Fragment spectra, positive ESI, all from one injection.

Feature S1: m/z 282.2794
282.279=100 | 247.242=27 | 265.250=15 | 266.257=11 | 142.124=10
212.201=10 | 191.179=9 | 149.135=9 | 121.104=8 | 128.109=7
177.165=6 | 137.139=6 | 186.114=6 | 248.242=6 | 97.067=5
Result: C18H36NO+; most likely C18H35NO as [M+H]+. No structure assigned. Retention time: 476 s.

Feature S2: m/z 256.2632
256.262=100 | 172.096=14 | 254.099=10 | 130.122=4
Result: Best ion formula, uncertain: C16H34NO+. Retention time: 462 s.

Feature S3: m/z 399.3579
296.294=100 <C19H38NO+> | 297.299=21 | 399.356=10 <precursor> | 298.306=3 | 295.174=2
Result: [M+H]+ of C23H46N2O3; probably pendecamaine, CCCCCCCCCCCCCCCC(=O)NCCC[N+](C)(C)CC(=O)[O-] or a near isomer. (p = 0.80). Retention time: 297 s.
Possible structures for C23H46N2O3 [M+H]+ (probability): 80% pendecamaine, CCCCCCCCCCCCCCCC(=O)NCCC[N+](C)(C)CC(=O)[O-]; 20% none of these

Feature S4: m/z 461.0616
219.094=100 | 134.097=80 <C9H12N+> | 242.973=65 <C9H5Cl2N2O2+> | 244.970=58 <C9H7Cl2N2S+> | 179.002=56 <C7H9Cl2O+>
143.026=53 <C7H8ClO+> | 206.996=39 | 220.099=22 | 180.999=21 | 188.053=20 <C11H10NS+>
208.993=19 | 171.020=16 | 135.101=11 | 144.033=10 | 461.060=8 <precursor>
245.976=8 | 243.977=8 | 180.004=7
Result: Tentatively Barbamide, COC(=CC(=O)N(C)C(Cc1ccccc1)c1nccs1)CC(C)C(Cl)(Cl)Cl (C20H23Cl3N2O2S, [M+H]+). (p = 0.55). Retention time: 379 s.
Possible structures for C20H23Cl3N2O2S [M+H]+ (probability): 55% Barbamide, COC(=CC(=O)N(C)C(Cc1ccccc1)c1nccs1)CC(C)C(Cl)(Cl)Cl; 45% none of these

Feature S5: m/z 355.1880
355.187=100 <precursor> | 297.146=14 <C17H22NaO3+> | 212.155=12 <C16H20+•> | 197.133=10 <C15H17+> | 295.165=9 <C18H24NaO2+>
294.159=9 | 277.157=8 | 312.169=6 <C18H25NaO3+•> | 119.084=5 <C9H11+> | 133.104=4
296.167=4 | 255.171=3 <C16H24NaO+> | 198.138=3
Result: C20H28NaO4+; most likely C20H28O4 as [M+Na]+. No structure assigned. (p = 0.80). Retention time: 232 s.
Possible structures for C20H28O4 [M+Na]+ (probability): 14% CC(=O)C=CC=C(C)C=C=C1C(C)(C)CC(OC(C)=O)CC1(C)O; 7% C=CC(O)C#CC#CC(O)C=CCCCCCCCCOC(C)=O; 5% CC(=O)OC1CCC2C3CCC4=C(O)C(=O)CCC4C3CCC12C; 3% CC(=O)OC1CCC2C3CCC45CC(=O)CCC4(O5)C3CCC12C; 3% CC(=O)OC1CCC2C3CCC4=CC(=O)CCC4(O)C3CCC12C; 68% none of these

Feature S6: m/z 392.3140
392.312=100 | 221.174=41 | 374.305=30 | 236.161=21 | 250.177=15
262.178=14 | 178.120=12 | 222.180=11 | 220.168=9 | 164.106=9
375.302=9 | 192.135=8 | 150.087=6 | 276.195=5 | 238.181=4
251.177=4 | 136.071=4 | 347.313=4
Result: Ranked ion formulas (unconfirmed): C22H43NNaO3+, score 0.08. Retention time: 445 s.

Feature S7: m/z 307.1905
109.101=100 <C8H13+> | 289.180=34 <C18H25O3+> | 109.065=25 <C7H9O+> | 110.106=23 | 307.187=19 <precursor>
137.060=17 <C8H9O2+> | 119.085=13 <C9H11+> | 305.050=11 | 127.110=11 | 179.111=11
247.168=11 <C16H23O2+> | 107.087=10 | 290.199=10 | 195.101=8 <C11H15O3+> | 155.105=7
262.000=6 | 171.122=6 | 121.102=6 <C9H13+>
Result: Ion formula C18H27O4+; adduct and structure open. A better scan would help confirm this. (p = 0.93). Retention time: 176 s.
Possible structures for C18H26O4 [M+H]+ (probability): 11% CC(=O)C=CC=C(C)C(=O)CC12OC1(C)CC(O)CC2(C)C; 3% CC1(C)CCCC(C)(C(=O)CCc2ccoc2)C1CC(=O)O; 86% none of these

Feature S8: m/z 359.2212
109.102=100 <C8H13+> | 189.091=30 <C12H13O2+> | 133.100=26 <C10H13+> | 359.221=25 <precursor> | 161.096=23 <C11H13O+>
105.069=18 <C8H9+> | 341.209=17 <C22H29O3+> | 143.084=16 | 190.095=13 | 127.111=9 <C8H15O+>
160.084=7 | 146.072=7 | 131.083=6 | 163.112=6 <C11H15O+> | 159.118=5 <C12H15+>
179.106=5 <C11H15O2+> | 357.203=5 | 301.212=5
Result: C22H31O4+; most likely C22H30O4 as [M+H]+. No structure assigned. (p = 0.83). Retention time: 202 s.
Possible structures for C22H30O4 [M+H]+ (probability): 11% CC(C=CC=C(C)C(=O)CC12OC1(C)CC(O)CC2(C)C)=CC=CC=O (in silico); 89% none of these

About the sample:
Organism or sample type: Cyanobacteria
Acquired on: maXis
Study design: A library of fractions from cyanobacterial collections was profiled by LC-MS/MS for natural product discovery on plates 32, 33 and 34. Runs are fractions of different collections plus solvent blanks; no experimental groups are compared.
Project: Cyanobacteria Plate 32 33 34
MassIVE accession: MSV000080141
